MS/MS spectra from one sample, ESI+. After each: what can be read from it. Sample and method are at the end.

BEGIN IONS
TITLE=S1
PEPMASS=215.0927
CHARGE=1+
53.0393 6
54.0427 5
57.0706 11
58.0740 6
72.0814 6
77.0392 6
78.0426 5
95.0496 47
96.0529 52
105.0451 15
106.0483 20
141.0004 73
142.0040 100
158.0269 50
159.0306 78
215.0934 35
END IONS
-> Losses from the precursor: C4H8 to 159.0306. By mass alone: 105.0451 C6H5N2+, 95.0496 C6H7O+, 77.0392 C6H5+, 72.0814 C4H10N+. Eluted at 435 s. Collision energy 35.

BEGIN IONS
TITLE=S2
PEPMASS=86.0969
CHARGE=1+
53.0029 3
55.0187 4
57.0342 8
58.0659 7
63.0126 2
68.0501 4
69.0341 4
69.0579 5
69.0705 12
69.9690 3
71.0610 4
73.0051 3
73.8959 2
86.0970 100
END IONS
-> Likely formula C5H11N ([M+H]+, ion C5H12N+). Eluted at 448 s. Collision energy 35.

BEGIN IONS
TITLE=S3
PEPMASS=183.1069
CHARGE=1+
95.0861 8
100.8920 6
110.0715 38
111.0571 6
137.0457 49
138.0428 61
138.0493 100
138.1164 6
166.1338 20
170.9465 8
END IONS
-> Best ion formula, uncertain: C7H12N5O+. The selected precursor is its M+1 isotope peak. Eluted at 426 s. Collision energy 35.

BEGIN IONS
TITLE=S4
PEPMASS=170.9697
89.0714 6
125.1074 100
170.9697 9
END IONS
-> No annotation. The spectrum may be mixed. Eluted at 464 s. Collision energy 35.

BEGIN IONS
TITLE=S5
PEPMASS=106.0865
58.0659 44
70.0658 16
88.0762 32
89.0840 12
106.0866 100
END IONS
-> [M+H]+ of C4H11NO2, probably Diethanolamine, OCCNCCO. (p = 0.78). Eluted at 463 s. Collision energy 35.
Peak assignments: m/z 58.0659 C3H8N+; m/z 70.0658 C4H8N+; m/z 88.0762 C4H10NO+; m/z 106.0866 C4H12NO2+ (precursor)
Ranked candidates for C4H11NO2 [M+H]+: Diethanolamine, OCCNCCO (0.78); not listed (0.22)

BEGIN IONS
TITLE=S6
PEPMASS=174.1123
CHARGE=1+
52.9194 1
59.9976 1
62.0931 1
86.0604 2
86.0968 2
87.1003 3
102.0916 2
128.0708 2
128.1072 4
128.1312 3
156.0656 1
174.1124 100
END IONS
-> Likely formula C8H15NO3 ([M+H]+, ion C8H16NO3+). (p = 0.85). Eluted at 451 s. Collision energy 35.
Peak assignments: m/z 86.0604 C4H8NO+; m/z 86.0968 C5H12N+; m/z 102.0916 C5H12NO+; m/z 128.0708 C6H10NO2+; m/z 128.1072 C7H14NO+; m/z 174.1124 C8H16NO3+ (precursor)
Ranked candidates for C8H15NO3 [M+H]+: N-Acetyl-allo-isoleucine, CCC(C)C(NC(C)=O)C(=O)O (0.30); N-acetyl-d-norleucine, CCCCC(NC(C)=O)C(=O)O (0.04); N-acetyl-l-leucine, CC(=O)NC(CC(C)C)C(=O)O (0.04); not listed (0.62)

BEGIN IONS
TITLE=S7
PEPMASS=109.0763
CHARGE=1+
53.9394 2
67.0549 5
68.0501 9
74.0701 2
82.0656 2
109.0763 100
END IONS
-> Best ion formula, uncertain: C6H9N2+. (p = 0.52). Eluted at 430 s. Collision energy 35.
Peak assignments: m/z 67.0549 C5H7+; m/z 68.0501 C4H6N+; m/z 82.0656 C5H8N+; m/z 109.0763 C6H9N2+ (precursor)

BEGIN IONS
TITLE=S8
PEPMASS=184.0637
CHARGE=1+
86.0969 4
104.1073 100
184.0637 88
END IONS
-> [M+H]+ of C5H13NO4S; best candidate, uncertain: choline sulfate, C[N+](C)(C)CCOS(=O)(=O)[O-]. (p = 0.63). Eluted at 447 s. Collision energy 35.
Peak assignments: m/z 86.0969 C5H12N+; m/z 104.1073 C5H14NO+; m/z 184.0637 C5H14NO4S+ (precursor)
Ranked candidates for C5H13NO4S [M+H]+: choline sulfate, C[N+](C)(C)CCOS(=O)(=O)[O-] (0.63); CCCNCCOS(=O)(=O)O (in silico) (0.05); not listed (0.32)

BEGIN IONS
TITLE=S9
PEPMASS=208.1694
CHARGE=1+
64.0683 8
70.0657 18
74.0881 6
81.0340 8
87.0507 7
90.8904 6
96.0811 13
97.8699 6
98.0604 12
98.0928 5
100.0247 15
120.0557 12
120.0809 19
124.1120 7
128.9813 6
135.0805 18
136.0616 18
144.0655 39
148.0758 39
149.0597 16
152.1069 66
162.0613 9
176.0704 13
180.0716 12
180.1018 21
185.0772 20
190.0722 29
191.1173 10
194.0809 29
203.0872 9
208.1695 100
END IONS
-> Best ion formula, uncertain: C13H22NO+. The spectrum may be mixed. Eluted at 432 s. Collision energy 35.

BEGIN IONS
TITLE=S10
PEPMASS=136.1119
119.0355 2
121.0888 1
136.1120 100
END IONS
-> Ion formula C9H14N+; adduct and structure open. This scan alone may not settle the call. Eluted at 453 s. Collision energy 35.

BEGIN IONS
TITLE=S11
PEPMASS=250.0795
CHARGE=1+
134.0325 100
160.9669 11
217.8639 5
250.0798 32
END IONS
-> Tentatively Deoxycytidine, N=c1ccn(C2CC(O)C(CO)O2)c(O)n1 or a related isomer (C9H13N3O4, [M+Na]+). Another ion of the same compound would help confirm this. (p = 0.56). Eluted at 426 s. Collision energy 35.
Peak assignments: m/z 134.0325 C4H5N3NaO+; m/z 250.0798 C9H13N3NaO4+ (precursor)

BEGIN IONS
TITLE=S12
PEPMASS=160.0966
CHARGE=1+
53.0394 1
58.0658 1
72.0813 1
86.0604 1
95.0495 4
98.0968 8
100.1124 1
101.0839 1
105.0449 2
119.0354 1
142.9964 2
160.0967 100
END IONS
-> Likely formula C7H13NO3 ([M+H]+, ion C7H14NO3+). (p = 0.87). Eluted at 450 s. Collision energy 35.
Peak assignments: m/z 53.0394 C4H5+; m/z 58.0658 C3H8N+; m/z 72.0813 C4H10N+; m/z 86.0604 C4H8NO+; m/z 95.0495 C6H7O+; m/z 98.0968 C6H12N+; m/z 160.0967 C7H14NO3+ (precursor)
Ranked candidates for C7H13NO3 [M+H]+: Betonicine, C[N+]1(C)CC(O)CC1C(=O)[O-] (0.18); 3-hydroxy-1,1-dimethylpyrrolidin-1-ium-2-carboxylate, C[N+]1(C)CCC(O)C1C(=O)[O-] (0.03); not listed (0.79)

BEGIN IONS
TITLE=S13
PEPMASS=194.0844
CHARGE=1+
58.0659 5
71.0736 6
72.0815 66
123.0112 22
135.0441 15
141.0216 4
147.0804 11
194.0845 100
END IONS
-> Best ion formula, uncertain: C7H16NO3S+. (p = 0.77). Eluted at 447 s. Collision energy 35.
Peak assignments: m/z 58.0659 C3H8N+; m/z 72.0815 C4H10N+; m/z 123.0112 C3H7O3S+; m/z 194.0845 C7H16NO3S+ (precursor)

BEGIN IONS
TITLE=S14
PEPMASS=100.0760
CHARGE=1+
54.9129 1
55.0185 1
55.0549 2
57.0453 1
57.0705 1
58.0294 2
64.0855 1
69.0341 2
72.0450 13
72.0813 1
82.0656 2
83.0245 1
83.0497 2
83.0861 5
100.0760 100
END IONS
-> Likely formula C5H9NO ([M+H]+, ion C5H10NO+). (p = 0.87). Eluted at 450 s. Collision energy 35.
Peak assignments: m/z 55.0185 C3H3O+; m/z 55.0549 C4H7+; m/z 57.0705 C4H9+; m/z 58.0294 C2H4NO+; m/z 69.0341 C4H5O+; m/z 72.0450 C3H6NO+; m/z 72.0813 C4H10N+; m/z 82.0656 C5H8N+; m/z 83.0497 C5H7O+; m/z 100.0760 C5H10NO+ (precursor)
Ranked candidates for C5H9NO [M+H]+: Butyl isocyanate, CCCCN=C=O (0.16); 4-ethylazetidin-2-one, CCC1CC(=O)N1 (0.07); not listed (0.77)

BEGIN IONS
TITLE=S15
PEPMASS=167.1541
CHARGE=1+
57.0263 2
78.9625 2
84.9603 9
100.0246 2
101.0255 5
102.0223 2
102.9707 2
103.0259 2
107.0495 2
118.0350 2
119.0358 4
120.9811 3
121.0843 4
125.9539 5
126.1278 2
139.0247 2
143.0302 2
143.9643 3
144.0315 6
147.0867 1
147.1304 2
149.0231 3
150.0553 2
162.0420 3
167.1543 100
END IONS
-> Ion formula C10H19N2+; adduct and structure open. This scan alone may not settle the call. Eluted at 456 s. Collision energy 35.

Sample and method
Mass spectrometer: Q Exactive
Preparation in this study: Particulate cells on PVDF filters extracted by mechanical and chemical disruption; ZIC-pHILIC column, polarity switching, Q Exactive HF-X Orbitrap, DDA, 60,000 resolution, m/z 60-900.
Latitude and longitude as deposited: 48.15 N, 123.01 W
Method: HILIC positive mode DDA
Treatment: 13C7,15N-labelled homarine
Material: marine particulate matter on filter
Dose: 90 nM
Time: 96 hours
Setting: Puget Sound seawater, 8 m depth, summer
Dataset: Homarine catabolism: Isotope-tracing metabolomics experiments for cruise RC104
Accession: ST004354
